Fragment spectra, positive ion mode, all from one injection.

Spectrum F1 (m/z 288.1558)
189.125/19
147.114/4
141.103/18
130.087/12 C6H12NO2+ (loss of C6H10N2O3)
129.103/30 C6H13N2O+ (loss of C6H9NO4)
126.092/8 C7H12NO+ (loss of C5H10N2O4)
84.081/100 C5H10N+
84.045/4 C4H6NO+
ID: Ion C12H22N3O5+, likely [M+H]+ of C12H21N3O5; structure open. Class: Carboxylic acids and derivatives. This scan alone may not settle the call. Confidence 0.92. Eluted at 87 s.
Candidates for C12H21N3O5 [M+H]+, with the chance of each: CC(=O)NCCCCC(NC(=O)CNC(C)=O)C(=O)O (in silico), p=16%; something else, p=84%

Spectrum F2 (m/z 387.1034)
341.099/22 C14H17N2O8+ (loss of CH2O2)
323.088/33
305.079/21
295.093/100
277.083/42
267.098/31 C12H15N2O5+ (loss of C3H4O5)
257.077/32 C10H13N2O6+ (loss of C5H6O4)
240.087/28 C11H14NO5+ (loss of C4H5NO5)
240.051/31 C10H10NO6+ (loss of C5H9NO4)
239.066/32 C10H11N2O5+ (loss of C5H8O5)
222.077/20 C11H12NO4+ (loss of C4H7NO6)
222.040/19
212.056/32 C9H10NO5+ (loss of C6H9NO5)
194.081/21 C10H12NO3+ (loss of C5H7NO7)
193.060/26 C9H9N2O3+ (loss of C6H10O7)
176.070/28 C10H10NO2+
168.066/37 C8H10NO3+
148.076/35 C9H10NO+
130.050/22 C5H8NO3+
102.055/31 C4H8NO2+
85.028/25 C4H5O2+
84.044/71 C4H6NO+
ID: Ion formula C15H19N2O10+; adduct and structure open. Class: Carboxylic acids and derivatives. Confidence 0.91. Eluted at 92 s.

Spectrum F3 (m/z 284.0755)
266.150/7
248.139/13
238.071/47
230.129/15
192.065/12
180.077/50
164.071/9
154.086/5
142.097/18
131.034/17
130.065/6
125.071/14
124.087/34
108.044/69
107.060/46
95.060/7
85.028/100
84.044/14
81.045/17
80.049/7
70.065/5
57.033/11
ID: Ion formula C10H15NNaO7+; adduct and structure open. Another ion of the same compound would help confirm this. Eluted at 97 s.

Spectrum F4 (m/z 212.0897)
212.091/19 precursor
166.086/14
153.074/100
152.071/37 C8H10NO2+ (loss of H5NaO2)
148.077/7
141.074/8
140.071/6 C7H10NO2+ (loss of CH5NaO2)
138.055/9 C7H8NO2+ (loss of CH7NaO2)
135.063/73
134.060/25 C8H8NO+ (loss of H7NaO3)
130.050/25 C5H8NO3+ (loss of C3H7NaO)
125.079/8
124.076/9 C7H10NO+ (loss of CH5NaO3)
122.060/7 C7H8NO+ (loss of CH7NaO3)
96.081/6 C6H10N+ (loss of C2H5NaO4)
84.044/97 C4H6NO+ (loss of C4H9NaO3)
83.049/43 C5H7O+ (loss of C3H8NNaO3)
83.013/6 C4H3O2+ (loss of C4H12NNaO2)
81.033/6 C5H5O+ (loss of C3H10NNaO3)
71.068/7
70.065/21 C4H8N+ (loss of C4H7NaO4)
55.054/9 C4H7+ (loss of C4H8NNaO4)
ID: Ion C8H15NNaO4+, likely [M+Na]+ of C8H15NO4; structure open. Another ion of the same compound would help confirm this. Confidence 0.90. Eluted at 83 s.

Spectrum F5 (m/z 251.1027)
251.105/7 precursor
130.051/18 C5H8NO3+ (loss of C7H7NO)
122.061/100 C7H8NO+ (loss of C5H7NO3)
110.072/19
84.045/18 C4H6NO+ (loss of C8H9NO3)
ID: Tentative composition C12H15N2O4+. Confidence 0.51. Eluted at 83 s.

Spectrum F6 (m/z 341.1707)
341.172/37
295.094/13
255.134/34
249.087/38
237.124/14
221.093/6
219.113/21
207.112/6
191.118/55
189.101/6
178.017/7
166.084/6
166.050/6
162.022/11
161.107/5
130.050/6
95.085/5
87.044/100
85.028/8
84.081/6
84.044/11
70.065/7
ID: Fragments with one fitting formula: 161.107 C10H13N2+, 130.050 C5H8NO3+, 87.044 C4H7O2+, 85.028 C4H5O2+, 84.081 C5H10N+, 84.044 C4H6NO+, 70.065 C4H8N+. Ranked ion formulas (unconfirmed): C16H25N2O6+ 0.34. Eluted at 80 s.

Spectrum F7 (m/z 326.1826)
326.183/10 precursor
238.119/8 C11H16N3O3+ (loss of C3H8N2O)
212.139/4 C10H18N3O2+ (loss of C4H6N2O2)
209.092/5 C10H13N2O3+ (loss of C4H11N3O)
195.113/100 C10H15N2O2+ (loss of C4H9N3O2)
181.096/6 C9H13N2O2+ (loss of C5H11N3O2)
167.118/10 C9H15N2O+ (loss of C5H9N3O3)
163.025/10
162.022/10
125.071/8 C6H9N2O+
98.060/5 C5H8NO+
84.081/4 C5H10N+
84.044/11 C4H6NO+
72.080/15 C4H10N+
70.065/36 C4H8N+
ID: Ion C14H24N5O4+, likely [M+H]+ of C14H23N5O4; structure open. Class: Carboxylic acids and derivatives. Confidence 0.84. Eluted at 111 s.

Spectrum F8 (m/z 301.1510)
296.312/5
241.089/8
147.077/8 C5H11N2O3+ (loss of C7H10N2O2)
130.050/21 C5H8NO3+ (loss of C7H13N3O2)
126.091/33 C7H12NO+ (loss of C5H9N3O4)
116.837/5
85.054/6
84.081/67 C5H10N+
84.044/19 C4H6NO+
70.065/100 C4H8N+
ID: [M+H]+ of C12H20N4O5; a weak lead is Pro-Gly-Gln, NC(=O)CCC(NC(=O)CNC(=O)C1CCCN1)C(=O)O or something close to it. Class: Polypeptides. Confidence 0.52. Eluted at 99 s.
Candidates for C12H20N4O5 [M+H]+, with the chance of each: Pro-Gly-Gln, NC(=O)CCC(NC(=O)CNC(=O)C1CCCN1)C(=O)O, p=46%; something else, p=54%

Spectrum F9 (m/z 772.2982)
479.185/12 C19H31N2O12+
276.107/100 C11H18NO7+
204.086/12 C8H14NO5+
186.076/35 C8H12NO4+
168.065/19 C8H10NO3+
144.065/10 C6H10NO3+
138.055/75 C7H8NO2+
126.055/32 C6H8NO2+
ID: Ion C30H50N3O20+, likely [M+H]+ of C30H49N3O20; structure open. Class: Organooxygen compounds. Confidence 0.85. Eluted at 92 s.
Candidates for C30H49N3O20 [M+H]+, with the chance of each: CC(=O)NC1C(OC2C(CO)OC(O)C(NC(C)=O)C2OC(C)C(=O)O)OC(CO)C(OC2OC(CO)C(O)C(OC(C)C(=O)O)C2NC(C)=O)C1O, p=47%; CC(=O)NC1C(OC2C(CO)OC(OC3C(CO)OC(O)C(NC(C)=O)C3OC(C)C(=O)O)C(NC(C)=O)C2OC(C)C(=O)O)OC(CO)C(O)C1O (in silico), p=4%; something else, p=49%

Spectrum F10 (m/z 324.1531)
324.153/23 precursor
278.187/22
253.116/100 C10H18N2NaO4+ (loss of C3H5NO)
236.137/10 C10H19N3NaO2+ (loss of C3H4O3)
235.106/22
211.105/8 C8H16N2NaO3+ (loss of C5H7NO2)
207.109/8
166.084/48 C7H13NNaO2+ (loss of C6H10N2O3)
165.100/40 C7H14N2NaO+ (loss of C6H9NO4)
137.977/6
112.050/12 C4H6N3O+
84.044/7 C4H6NO+
70.065/9 C4H8N+
ID: Ion C13H23N3NaO5+, likely [M+Na]+ of C13H23N3O5; structure open. Confidence 0.77. Eluted at 112 s.
Candidates for C13H23N3O5 [M+Na]+, with the chance of each: (Ac)2-Lys-Ala, CC(=O)NCCCCC(NC(C)=O)C(=O)NC(C)C(=O)O, p=15%; something else, p=85%

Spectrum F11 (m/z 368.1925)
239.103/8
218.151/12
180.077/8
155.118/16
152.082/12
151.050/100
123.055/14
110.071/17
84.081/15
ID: Fragments with one fitting formula: 155.118 C8H15N2O+, 152.082 C7H10N3O+, 123.055 C6H7N2O+, 110.071 C5H8N3+, 84.081 C5H10N+. Eluted at 79 s.

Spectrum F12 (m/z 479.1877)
276.109/7
204.087/31 C8H14NO5+
186.076/22 C8H12NO4+
168.066/19 C8H10NO3+
144.066/10 C6H10NO3+
138.055/100 C7H8NO2+
126.055/30 C6H8NO2+
84.044/6 C4H6NO+
ID: Likely (NAG)(NAM)-None, CC(=O)NC1C(OC2C(CO)OC(O)C(NC(C)=O)C2OC(C)C(=O)O)OC(CO)C(O)C1O or a close isomer (C19H32N2O13, [M+H-H2O]+). Class: Organooxygen compounds. Confidence 0.82. Eluted at 93 s.
Candidates, with the chance of each: (NAG)(NAM)-None, CC(=O)NC1C(OC2C(CO)OC(O)C(NC(C)=O)C2OC(C)C(=O)O)OC(CO)C(O)C1O as [M+H-H2O]+, p=48%; (NAG)(anNAM)-None, CC(=O)NC1C(OC2C3COC(O3)C(NC(C)=O)C2OC(C)C(=O)O)OC(CO)C(O)C1O as [M+H]+, p=7%; beta-MurNAc-(1->4)-GlcpNAc, CC(=O)NC1C(O)OC(CO)C(OC2OC(CO)C(O)C(OC(C)C(=O)O)C2NC(C)=O)C1O as [M+H-H2O]+, p=7%; CC(=O)NC1C(OC(=O)C(C)OC2C(O)C(CO)OC(O)C2NC(C)=O)OC(CO)C(O)C1O as [M+H-H2O]+, p=3%; something else, p=35%

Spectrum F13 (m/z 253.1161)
253.116/43 precursor
211.106/6 C8H16N2NaO3+ (loss of C2H2O)
183.113/5 C9H15N2O2+ (loss of CH3NaO2)
166.084/23 C7H13NNaO2+ (loss of C3H5NO2)
165.100/100 C7H14N2NaO+ (loss of C3H4O3)
136.076/5 C8H10NO+ (loss of C2H8NNaO3)
120.081/5 C8H10N+ (loss of C2H8NNaO4)
110.071/7
84.081/5 C5H10N+ (loss of C5H8NNaO4)
ID: Likely N,N'-Diacetyl-lysine, CC(=O)NCCCCC(NC(C)=O)C(=O)O (C10H18N2O4, [M+Na]+). Class: Carboxylic acids and derivatives. Confidence 0.79. Eluted at 86 s.
Candidates for C10H18N2O4 [M+Na]+, with the chance of each: N,N'-Diacetyl-lysine, CC(=O)NCCCCC(NC(C)=O)C(=O)O, p=79%; something else, p=21%

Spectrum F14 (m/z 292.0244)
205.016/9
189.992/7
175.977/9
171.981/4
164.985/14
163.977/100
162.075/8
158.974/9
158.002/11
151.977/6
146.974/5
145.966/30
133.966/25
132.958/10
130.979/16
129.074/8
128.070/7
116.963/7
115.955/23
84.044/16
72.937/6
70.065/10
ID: Likely inorganic or metal-containing ion. Confidence 0.80. Eluted at 98 s.

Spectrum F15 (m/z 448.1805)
448.180/34 precursor
268.127/100 C10H19N3NaO4+ (loss of C8H8N2O3)
223.105/57 C9H16N2NaO3+
222.121/37 C9H17N3NaO2+
221.054/7
207.110/5 C9H16N2NaO2+
203.042/55 C8H8N2NaO3+
181.060/5 C8H9N2O3+
140.032/5 C4H7NNaO3+
ID: Tentative composition C18H27N5NaO7+. Another ion of the same compound would help confirm this. Confidence 0.57. Eluted at 109 s.

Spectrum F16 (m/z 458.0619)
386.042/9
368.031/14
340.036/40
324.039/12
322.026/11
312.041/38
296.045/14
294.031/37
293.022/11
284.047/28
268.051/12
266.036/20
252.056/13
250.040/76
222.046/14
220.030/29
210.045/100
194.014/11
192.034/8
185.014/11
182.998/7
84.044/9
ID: Fragments with one fitting formula: 84.044 C4H6NO+. Eluted at 110 s.

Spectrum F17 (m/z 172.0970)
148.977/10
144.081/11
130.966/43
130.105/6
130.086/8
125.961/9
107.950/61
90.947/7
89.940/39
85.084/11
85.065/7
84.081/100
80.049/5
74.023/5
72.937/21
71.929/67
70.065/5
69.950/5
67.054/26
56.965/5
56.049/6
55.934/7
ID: Tentative composition C8H14NO3+. Some main peaks are unassigned, so the spectrum may be mixed. Eluted at 105 s.

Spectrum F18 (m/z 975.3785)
479.187/23
276.108/100 C11H18NO7+
204.086/7 C8H14NO5+
186.076/33 C8H12NO4+
168.065/22 C8H10NO3+
144.065/7 C6H10NO3+
138.054/62 C7H8NO2+
126.054/29 C6H8NO2+
ID: [M+H]+ of C38H62N4O25; a weak lead is CC(=O)NC1C(O)OC(CO)C(OC2OC(CO)C(OC3OC(CO)C(OC4OC(CO)C(O)C(OC(C)C(=O)O)C4NC(C)=O)C(O)C3NC(C)=O)C(OC(C)C(=O)O)C2NC(C)=O)C1O or something close to it. Class: Organooxygen compounds. Confidence 0.50. Eluted at 80 s.
Candidates for C38H62N4O25 [M+H]+, with the chance of each: CC(=O)NC1C(O)OC(CO)C(OC2OC(CO)C(OC3OC(CO)C(OC4OC(CO)C(O)C(OC(C)C(=O)O)C4NC(C)=O)C(O)C3NC(C)=O)C(OC(C)C(=O)O)C2NC(C)=O)C1O, p=31%; opyranose, CC(=O)NC1C(OC2C(CO)OC(OC3C(CO)OC(OC4C(CO)OC(O)C(NC(C)=O)C4OC(C)C(=O)O)C(NC(C)=O)C3O)C(NC(C)=O)C2OC(C)C(=O)O)OC(CO)C(O)C1O, p=20%; CC(=O)NC1C(O)OC(CO)C(OC2OC(CO)C(OC3OC(CO)C(OC4OC(CO)C(O)C(OC(=O)C(C)O)C4NC(C)=O)C(O)C3NC(C)=O)C(OC(=O)C(C)O)C2NC(C)=O)C1O, p=9%; something else, p=40%

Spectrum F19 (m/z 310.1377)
310.138/47 precursor
223.106/16 C9H16N2NaO3+ (loss of C3H5NO2)
222.122/100
213.125/12
165.102/6 C9H13N2O+ (loss of C3H8NNaO4)
98.060/6 C5H8NO+
85.029/8 C4H5O2+
84.044/9 C4H6NO+
72.044/5 C3H6NO+
70.065/31 C4H8N+
ID: Tentative composition C12H21N3NaO5+. This scan alone may not settle the call. Confidence 0.74. Eluted at 87 s.
Candidates for C12H21N3O5 [M+Na]+, with the chance of each: CC(=O)NCCCCC(NC(=O)CNC(C)=O)C(=O)O (in silico), p=12%; something else, p=88%

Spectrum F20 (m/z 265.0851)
171.077/34 C7H11N2O3+ (loss of C2H6O2S)
154.050/10 C7H8NO3+ (loss of C2H9NO2S)
150.058/38 C5H12NO2S+ (piece *NC(CCSC)C(=O)O)
149.082/4
144.066/10 C6H10NO3+ (loss of C3H7NO2S)
136.076/20 C8H10NO+ (loss of CH7NO4S)
133.032/56 C5H9O2S+ (piece *C(CCSC)C(=O)O)
126.055/8 C6H8NO2+ (loss of C3H9NO3S)
104.053/50 C4H10NS+ (loss of C5H7NO5)
102.055/9 C4H8NO2+ (loss of C5H9NO3S)
98.060/6 C5H8NO+ (loss of C4H9NO4S)
87.026/5 C4H7S+ (loss of C5H10N2O5)
80.049/9 C5H6N+ (loss of C4H11NO5S)
74.023/34 C2H4NO2+ (loss of C7H13NO3S)
70.028/100 C3H4NO+ (loss of C6H13NO4S)
68.049/5 C4H6N+ (loss of C5H11NO5S)
61.010/22 C2H5S+
56.049/78 C3H6N+
ID: Likely CSCCC(NC(=O)CC(N)C(=O)O)C(=O)O (C9H16N2O5S, [M+H]+). Confidence 0.77. Eluted at 84 s.
Candidates for C9H16N2O5S [M+H]+, with the chance of each: CSCCC(NC(=O)CC(N)C(=O)O)C(=O)O, p=77%; something else, p=23%

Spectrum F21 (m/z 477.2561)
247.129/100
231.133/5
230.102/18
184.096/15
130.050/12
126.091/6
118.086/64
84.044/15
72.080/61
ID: Fragments with one fitting formula: 130.050 C5H8NO3+, 126.091 C7H12NO+, 118.086 C5H12NO2+, 84.044 C4H6NO+, 72.080 C4H10N+. Ranked ion formulas (unconfirmed): C20H37N4O9+ 0.18. Eluted at 101 s.

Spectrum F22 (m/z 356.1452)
270.146/11 C14H22O5+•
243.036/5
213.124/37 C10H17N2O3+ (loss of C5H5NO4)
196.096/8 C10H14NO3+ (loss of C5H8N2O4)
195.113/43 C10H15N2O2+ (loss of C5H7NO5)
180.065/6 C9H10NO3+ (loss of C6H12N2O4)
178.087/6 C10H12NO2+ (loss of C5H10N2O5)
167.118/11 C9H15N2O+ (loss of C6H7NO6)
163.058/9
150.091/8 C9H12NO+
141.102/18 C7H13N2O+
135.063/7
134.060/9 C8H8NO+
130.050/7 C5H8NO3+
116.071/5 C5H10NO2+
102.055/5 C4H8NO2+
96.044/6 C5H6NO+
85.028/8 C4H5O2+
84.081/100 C5H10N+
84.044/25 C4H6NO+
82.065/24 C5H8N+
70.065/14 C4H8N+
ID: Tentative composition C15H22N3O7+. Another ion of the same compound would help confirm this. Confidence 0.53. Eluted at 78 s.

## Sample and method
Species: Amycolatopsis japonicum
Acquired on: Orbitrap ID-X
Preparation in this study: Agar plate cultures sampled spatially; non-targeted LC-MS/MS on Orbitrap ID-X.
Genotype: EDDS gene deletion mutant
Setting: agar plate
Dataset: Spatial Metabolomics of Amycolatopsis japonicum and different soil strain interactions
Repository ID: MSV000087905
